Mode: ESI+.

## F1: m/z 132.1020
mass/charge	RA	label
44.050	0.03
69.070	0.03
72.081	0.02
72.937	0.02
86.097	1.00	C5H12N+ (CH2O2 lost)
87.100	0.03
88.004	0.04
90.903	0.12
97.010	0.02
113.964	0.03
132.102	0.04	precursor
Identity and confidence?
Tentatively Leucine, CC(C)CC(N)C(=O)O or a related isomer (C6H13NO2, [M+H]+). This scan alone may not settle the call. (p = 0.56) The spectrum may be mixed. RT 0.9 min. Energy setting: 30.
Chance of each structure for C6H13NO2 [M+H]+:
Leucine, CC(C)CC(N)C(=O)O (56%)
Isoleucine, CCC(C)C(N)C(=O)O (6%)
none of these (38%)

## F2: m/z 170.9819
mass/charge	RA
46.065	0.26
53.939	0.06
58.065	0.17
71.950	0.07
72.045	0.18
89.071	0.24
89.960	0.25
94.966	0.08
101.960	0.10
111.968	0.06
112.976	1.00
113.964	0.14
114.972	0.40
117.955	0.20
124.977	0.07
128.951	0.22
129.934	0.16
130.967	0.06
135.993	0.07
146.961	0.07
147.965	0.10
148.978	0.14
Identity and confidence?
Likely inorganic or metal-containing ion. (p = 0.80). RT 0.9 min. Energy setting: 30.

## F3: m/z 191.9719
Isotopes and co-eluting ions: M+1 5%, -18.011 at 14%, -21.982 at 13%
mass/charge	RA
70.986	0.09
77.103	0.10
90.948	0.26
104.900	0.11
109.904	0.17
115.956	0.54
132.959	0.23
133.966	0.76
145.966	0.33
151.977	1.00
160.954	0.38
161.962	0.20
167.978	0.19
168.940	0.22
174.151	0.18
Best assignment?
Likely inorganic or metal-containing ion. This scan alone may not settle the call. (p = 0.78). RT 0.8 min. Energy setting: 30.

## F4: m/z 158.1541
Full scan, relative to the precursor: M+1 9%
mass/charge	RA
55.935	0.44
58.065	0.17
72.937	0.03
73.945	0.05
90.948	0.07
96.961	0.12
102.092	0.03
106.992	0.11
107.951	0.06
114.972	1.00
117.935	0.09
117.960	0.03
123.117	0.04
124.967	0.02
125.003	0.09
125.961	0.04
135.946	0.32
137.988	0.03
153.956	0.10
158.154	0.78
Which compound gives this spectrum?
C9H20NO+; most likely C9H19NO as [M+H]+. No structure assigned. Much of the strong signal is not assigned to this ion. RT 0.9 min. Energy setting: 30.

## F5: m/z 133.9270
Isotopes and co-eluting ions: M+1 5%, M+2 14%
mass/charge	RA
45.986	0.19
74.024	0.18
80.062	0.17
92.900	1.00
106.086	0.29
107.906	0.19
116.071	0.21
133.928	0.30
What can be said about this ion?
Unassigned. RT 0.9 min. Energy setting: 30.

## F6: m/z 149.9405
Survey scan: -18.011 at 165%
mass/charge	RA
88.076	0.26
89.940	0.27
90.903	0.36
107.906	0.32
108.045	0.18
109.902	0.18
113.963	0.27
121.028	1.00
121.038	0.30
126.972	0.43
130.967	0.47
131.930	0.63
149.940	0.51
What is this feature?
Losses from the precursor: H2O to 131.930, HCl to 113.963. RT 0.8 min. Energy setting: 30.

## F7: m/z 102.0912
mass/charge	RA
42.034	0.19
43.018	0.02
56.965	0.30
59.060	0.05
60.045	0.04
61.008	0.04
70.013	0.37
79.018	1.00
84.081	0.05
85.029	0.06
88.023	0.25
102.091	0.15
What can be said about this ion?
Best ion formula, uncertain: C5H12NO+. This scan alone may not settle the call. Much of the strong signal is not assigned to this ion. The spectrum may be mixed. RT 0.9 min. Energy setting: 30.

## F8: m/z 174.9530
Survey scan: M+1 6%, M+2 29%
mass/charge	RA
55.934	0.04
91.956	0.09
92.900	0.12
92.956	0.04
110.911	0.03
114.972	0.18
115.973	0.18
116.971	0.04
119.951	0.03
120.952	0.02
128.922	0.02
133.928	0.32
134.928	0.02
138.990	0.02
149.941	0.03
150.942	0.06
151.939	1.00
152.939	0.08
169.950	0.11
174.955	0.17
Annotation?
Likely inorganic or metal-containing ion. (p = 0.80). RT 0.9 min. Energy setting: 30.

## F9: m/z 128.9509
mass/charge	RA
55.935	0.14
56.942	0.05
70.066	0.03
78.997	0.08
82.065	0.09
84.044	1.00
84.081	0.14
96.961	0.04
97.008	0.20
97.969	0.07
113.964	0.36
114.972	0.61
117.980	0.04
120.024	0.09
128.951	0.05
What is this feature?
Unassigned. RT 0.9 min. Energy setting: 30.

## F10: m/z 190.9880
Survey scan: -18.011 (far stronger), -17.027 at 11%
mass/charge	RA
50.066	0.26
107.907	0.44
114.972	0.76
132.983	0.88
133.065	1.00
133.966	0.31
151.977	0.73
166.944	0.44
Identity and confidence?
Likely inorganic or metal-containing ion. (p = 0.80). RT 0.9 min. Energy setting: 30.

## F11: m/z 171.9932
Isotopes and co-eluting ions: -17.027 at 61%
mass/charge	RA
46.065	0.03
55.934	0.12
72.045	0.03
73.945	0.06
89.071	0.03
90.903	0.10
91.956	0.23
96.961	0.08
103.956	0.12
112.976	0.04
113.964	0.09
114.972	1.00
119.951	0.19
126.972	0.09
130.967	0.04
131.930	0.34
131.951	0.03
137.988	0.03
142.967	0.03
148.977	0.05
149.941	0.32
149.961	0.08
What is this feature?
Likely inorganic or metal-containing ion. (p = 0.80). RT 0.9 min. Energy setting: 30.

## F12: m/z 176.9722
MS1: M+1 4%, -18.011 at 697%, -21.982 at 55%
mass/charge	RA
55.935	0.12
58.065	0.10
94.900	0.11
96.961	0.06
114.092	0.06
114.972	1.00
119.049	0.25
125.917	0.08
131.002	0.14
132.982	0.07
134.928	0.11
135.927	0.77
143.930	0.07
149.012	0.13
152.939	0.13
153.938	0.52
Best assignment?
Likely inorganic or metal-containing ion. (p = 0.80). RT 0.8 min. Energy setting: 30.

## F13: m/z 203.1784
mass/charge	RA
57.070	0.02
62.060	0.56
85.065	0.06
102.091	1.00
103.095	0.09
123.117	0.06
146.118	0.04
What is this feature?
The ion at 102.091 would be the monomer if this is a proton-bound dimer. Small ions: 123.117 C9H15+. The spectrum may be mixed. RT 0.9 min. Energy setting: 30.

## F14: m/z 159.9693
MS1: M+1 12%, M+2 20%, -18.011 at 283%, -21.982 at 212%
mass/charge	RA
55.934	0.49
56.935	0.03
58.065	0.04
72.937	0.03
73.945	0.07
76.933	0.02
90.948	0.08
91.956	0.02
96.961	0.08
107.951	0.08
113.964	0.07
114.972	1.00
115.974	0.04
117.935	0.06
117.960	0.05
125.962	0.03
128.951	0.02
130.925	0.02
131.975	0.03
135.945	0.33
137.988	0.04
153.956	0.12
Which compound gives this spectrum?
Likely inorganic or metal-containing ion. (p = 0.80). RT 0.9 min. Energy setting: 30.

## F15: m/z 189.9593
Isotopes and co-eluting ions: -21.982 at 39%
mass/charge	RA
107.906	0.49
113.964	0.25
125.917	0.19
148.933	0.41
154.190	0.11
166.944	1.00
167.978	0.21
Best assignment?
Likely inorganic or metal-containing ion. (p = 0.80). RT 0.8 min. Energy setting: 30.

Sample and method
Organism or sample type: Thermus thermophilus
Mass spectrometer: Thermo Orbitrap Exploris 120
Study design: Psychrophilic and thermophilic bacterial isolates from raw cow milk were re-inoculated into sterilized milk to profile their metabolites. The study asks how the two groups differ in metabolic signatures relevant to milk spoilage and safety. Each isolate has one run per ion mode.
Sample: material: sterilized milk culture; method: positive ion mode; strain: isolate AR1; group: thermophile; treatment: thermophilic isolate inoculated, 55 C for 48 hours
Dataset: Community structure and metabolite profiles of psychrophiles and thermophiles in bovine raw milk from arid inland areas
